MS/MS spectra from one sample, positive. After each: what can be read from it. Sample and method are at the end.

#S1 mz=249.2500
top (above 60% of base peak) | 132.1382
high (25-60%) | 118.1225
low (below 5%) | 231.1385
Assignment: Unknown. Retention time: 29.8 min.

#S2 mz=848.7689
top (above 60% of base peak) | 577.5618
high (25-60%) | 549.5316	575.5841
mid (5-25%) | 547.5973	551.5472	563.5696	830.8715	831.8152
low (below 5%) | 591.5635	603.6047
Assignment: Ion formula C53H102NO6+; adduct and structure open. This scan alone may not settle the call. Retention time: 27.9 min.

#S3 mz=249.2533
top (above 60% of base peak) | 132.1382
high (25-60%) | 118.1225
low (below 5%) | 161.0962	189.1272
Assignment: Fragments with one fitting formula: 132.1382 C7H18NO+, 118.1225 C6H16NO+. Retention time: 26.6 min.

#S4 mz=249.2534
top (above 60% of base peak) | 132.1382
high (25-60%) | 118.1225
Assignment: Fragments with one fitting formula: 132.1382 C7H18NO+, 118.1225 C6H16NO+. Retention time: 28.7 min.

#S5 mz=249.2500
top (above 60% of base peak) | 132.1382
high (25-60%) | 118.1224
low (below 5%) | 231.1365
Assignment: No confident match or formula. Retention time: 27.1 min.

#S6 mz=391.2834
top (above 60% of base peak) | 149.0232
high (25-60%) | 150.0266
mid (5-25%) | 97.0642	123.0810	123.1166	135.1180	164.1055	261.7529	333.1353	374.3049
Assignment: [M+H]+ of C24H38O4; a weak lead is Dioctyl Phthalate, CCCCCCCCOC(=O)c1ccccc1C(=O)OCCCCCCCC or something close to it. Class: Benzene and substituted derivatives. Estimated probability 0.60. Retention time: 30.0 min.
Peak assignments: 97.0642 C6H9O+ | 123.0810 C8H11O+ | 123.1166 C9H15+ | 149.0232 C8H5O3+

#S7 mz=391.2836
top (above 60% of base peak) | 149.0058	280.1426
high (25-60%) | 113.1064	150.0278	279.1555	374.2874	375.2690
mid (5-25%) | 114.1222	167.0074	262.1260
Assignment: Ion formula probably C24H39O4+. This scan alone may not settle the call. Much of the strong signal is not assigned to this ion. Retention time: 29.9 min.

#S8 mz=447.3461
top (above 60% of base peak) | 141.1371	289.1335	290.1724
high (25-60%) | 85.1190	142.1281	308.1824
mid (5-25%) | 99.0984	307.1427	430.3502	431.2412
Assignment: Ion formula probably C28H47O4+. This scan alone may not settle the call. Much of the strong signal is not assigned to this ion. Retention time: 29.7 min.

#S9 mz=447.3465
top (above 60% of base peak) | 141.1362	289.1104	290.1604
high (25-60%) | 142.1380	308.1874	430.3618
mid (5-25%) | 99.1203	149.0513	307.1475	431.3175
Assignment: Ion formula probably C28H47O4+. This scan alone may not settle the call. Much of the strong signal is not assigned to this ion. Retention time: 29.9 min.

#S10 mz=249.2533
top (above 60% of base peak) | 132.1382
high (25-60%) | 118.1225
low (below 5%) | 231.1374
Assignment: Fragments with one fitting formula: 132.1382 C7H18NO+, 118.1225 C6H16NO+. Retention time: 29.9 min.

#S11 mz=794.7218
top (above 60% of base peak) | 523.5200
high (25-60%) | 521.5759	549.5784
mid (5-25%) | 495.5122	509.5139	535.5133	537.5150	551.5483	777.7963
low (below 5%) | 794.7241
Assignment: Ion formula probably C49H96NO6+. This scan alone may not settle the call. Retention time: 27.3 min.

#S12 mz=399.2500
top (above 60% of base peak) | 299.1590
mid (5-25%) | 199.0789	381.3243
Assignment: Ion formula C18H40O7P+; adduct and structure open. This scan alone may not settle the call. Retention time: 29.3 min.

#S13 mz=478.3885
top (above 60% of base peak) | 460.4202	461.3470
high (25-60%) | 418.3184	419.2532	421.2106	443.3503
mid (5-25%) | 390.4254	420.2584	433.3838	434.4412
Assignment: Ion formula probably C29H52NO4+. Retention time: 30.0 min.

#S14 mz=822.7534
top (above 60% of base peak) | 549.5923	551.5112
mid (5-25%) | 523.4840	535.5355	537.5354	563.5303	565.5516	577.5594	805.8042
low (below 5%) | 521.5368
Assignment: Ion formula C51H100NO6+; adduct and structure open. This scan alone may not settle the call. Retention time: 27.8 min.

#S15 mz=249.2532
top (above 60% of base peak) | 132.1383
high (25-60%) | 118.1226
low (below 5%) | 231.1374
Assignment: Fragments with one fitting formula: 132.1383 C7H18NO+, 118.1226 C6H16NO+. Retention time: 29.5 min.

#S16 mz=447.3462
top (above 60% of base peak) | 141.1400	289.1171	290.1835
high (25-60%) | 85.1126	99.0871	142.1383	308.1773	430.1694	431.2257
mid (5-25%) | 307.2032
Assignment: Ion formula probably C28H47O4+. This scan alone may not settle the call. Much of the strong signal is not assigned to this ion. Retention time: 29.1 min.

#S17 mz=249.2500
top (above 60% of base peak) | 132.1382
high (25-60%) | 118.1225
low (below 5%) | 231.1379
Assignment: No annotation. Retention time: 29.2 min.

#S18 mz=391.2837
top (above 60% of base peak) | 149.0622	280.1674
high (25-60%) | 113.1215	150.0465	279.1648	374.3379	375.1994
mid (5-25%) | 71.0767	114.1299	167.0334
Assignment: Ion formula probably C24H39O4+. Retention time: 28.0 min.

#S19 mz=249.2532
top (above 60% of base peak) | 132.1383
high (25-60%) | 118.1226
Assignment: Fragments with one fitting formula: 132.1383 C7H18NO+, 118.1226 C6H16NO+. Retention time: 28.1 min.

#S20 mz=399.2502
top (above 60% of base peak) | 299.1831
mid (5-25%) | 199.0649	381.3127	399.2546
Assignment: Ion formula C18H40O7P+; adduct and structure open. This scan alone may not settle the call. Retention time: 29.5 min.

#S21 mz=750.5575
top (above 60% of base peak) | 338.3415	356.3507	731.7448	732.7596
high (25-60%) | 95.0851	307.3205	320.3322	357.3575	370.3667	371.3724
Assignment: Fragments with one fitting formula: 95.0851 C7H11+. Retention time: 27.1 min.

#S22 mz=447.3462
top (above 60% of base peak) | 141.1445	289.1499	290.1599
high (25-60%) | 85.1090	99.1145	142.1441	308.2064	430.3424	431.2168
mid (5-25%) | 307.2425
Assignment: Ion formula probably C28H47O4+. This scan alone may not settle the call. Much of the strong signal is not assigned to this ion. Retention time: 28.3 min.

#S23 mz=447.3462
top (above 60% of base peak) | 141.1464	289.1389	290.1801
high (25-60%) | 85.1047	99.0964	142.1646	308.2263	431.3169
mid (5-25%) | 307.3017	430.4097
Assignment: Ion formula probably C28H47O4+. Much of the strong signal is not assigned to this ion. Retention time: 28.6 min.

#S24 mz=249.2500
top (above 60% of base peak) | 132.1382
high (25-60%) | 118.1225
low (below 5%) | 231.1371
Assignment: No annotation. Retention time: 28.5 min.

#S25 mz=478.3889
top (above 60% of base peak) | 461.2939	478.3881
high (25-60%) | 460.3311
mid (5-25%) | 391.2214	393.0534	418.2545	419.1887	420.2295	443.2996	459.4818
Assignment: Ion formula probably C29H52NO4+. This scan alone may not settle the call. Retention time: 29.7 min.

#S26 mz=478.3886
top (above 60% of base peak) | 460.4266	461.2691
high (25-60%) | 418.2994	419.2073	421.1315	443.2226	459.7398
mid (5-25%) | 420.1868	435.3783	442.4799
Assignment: Ion formula probably C29H52NO4+. This scan alone may not settle the call. Retention time: 29.0 min.

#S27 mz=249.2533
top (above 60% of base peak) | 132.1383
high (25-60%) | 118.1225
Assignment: Fragments with one fitting formula: 132.1383 C7H18NO+, 118.1225 C6H16NO+. Retention time: 27.9 min.

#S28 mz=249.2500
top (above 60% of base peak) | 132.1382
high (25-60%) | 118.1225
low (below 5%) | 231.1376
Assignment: Not annotated. Retention time: 29.0 min.

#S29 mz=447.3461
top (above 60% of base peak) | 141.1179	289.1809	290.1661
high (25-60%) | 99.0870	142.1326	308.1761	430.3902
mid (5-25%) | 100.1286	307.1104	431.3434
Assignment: Ion formula probably C28H47O4+. Much of the strong signal is not assigned to this ion. Retention time: 30.1 min.

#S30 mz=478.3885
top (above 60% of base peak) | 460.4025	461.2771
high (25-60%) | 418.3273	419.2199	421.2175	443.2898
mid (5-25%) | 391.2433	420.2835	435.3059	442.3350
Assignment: Ion formula C29H52NO4+; adduct and structure open. This scan alone may not settle the call. Retention time: 28.6 min.

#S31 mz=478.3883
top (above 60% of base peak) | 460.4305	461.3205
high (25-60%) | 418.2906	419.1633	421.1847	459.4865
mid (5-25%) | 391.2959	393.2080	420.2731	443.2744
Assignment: Ion formula probably C29H52NO4+. This scan alone may not settle the call. Retention time: 29.2 min.

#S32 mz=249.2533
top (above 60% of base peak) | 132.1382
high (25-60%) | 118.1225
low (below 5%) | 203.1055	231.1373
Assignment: Fragments with one fitting formula: 132.1382 C7H18NO+, 118.1225 C6H16NO+. Retention time: 29.6 min.

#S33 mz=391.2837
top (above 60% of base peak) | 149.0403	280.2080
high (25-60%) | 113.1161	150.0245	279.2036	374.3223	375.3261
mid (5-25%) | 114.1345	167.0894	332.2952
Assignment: Ion formula C24H39O4+; adduct and structure open. This scan alone may not settle the call. Much of the strong signal is not assigned to this ion. Retention time: 26.9 min.

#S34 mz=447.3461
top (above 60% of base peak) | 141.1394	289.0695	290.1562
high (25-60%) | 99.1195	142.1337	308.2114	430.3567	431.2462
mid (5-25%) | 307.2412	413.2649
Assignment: Ion formula C28H47O4+; adduct and structure open. This scan alone may not settle the call. Much of the strong signal is not assigned to this ion. Retention time: 29.3 min.

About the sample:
MS platform: LTQ Velos ETD
Run type: blank
Method: LC-MS/MS lipidomics positive mode
Data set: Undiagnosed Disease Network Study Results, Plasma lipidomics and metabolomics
